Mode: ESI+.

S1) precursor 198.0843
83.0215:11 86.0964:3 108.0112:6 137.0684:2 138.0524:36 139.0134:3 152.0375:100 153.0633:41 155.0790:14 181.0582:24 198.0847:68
Ion formula C6H13N3NaO3+; adduct and structure open. Likely class: Carboxylic acids and derivatives. This scan alone may not settle the call. Estimated probability 0.97. Retention time: 39 s.
Peaks: 138.0524 C5H9NNaO2+ (CH4N2O lost); 153.0633 C5H10N2NaO2+ (CH3NO lost); 155.0790 C5H12N2NaO2+ (HNCO lost); 181.0582 C6H10N2NaO3+ (NH3 lost); 198.0847 C6H13N3NaO3+ precursor

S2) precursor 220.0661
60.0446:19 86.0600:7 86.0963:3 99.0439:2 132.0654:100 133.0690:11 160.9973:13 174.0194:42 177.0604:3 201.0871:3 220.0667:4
Formula: undetermined. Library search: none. Retention time: 40 s.

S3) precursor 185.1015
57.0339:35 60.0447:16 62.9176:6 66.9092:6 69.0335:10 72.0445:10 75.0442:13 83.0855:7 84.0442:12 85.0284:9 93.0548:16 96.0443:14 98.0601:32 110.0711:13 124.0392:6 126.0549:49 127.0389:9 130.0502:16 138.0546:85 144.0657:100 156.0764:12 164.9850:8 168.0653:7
Ion formula C6H17O6+; adduct and structure open. Another ion of the same compound would help confirm this. Much of the strong signal is not assigned to this ion. Retention time: 41 s.

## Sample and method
Source: Nasua nasua
Mass spectrometer: Q Exactive
Material: feces
Extract: 50% methanol
Method: LC-MS/MS, Q Exactive, DDA
Study: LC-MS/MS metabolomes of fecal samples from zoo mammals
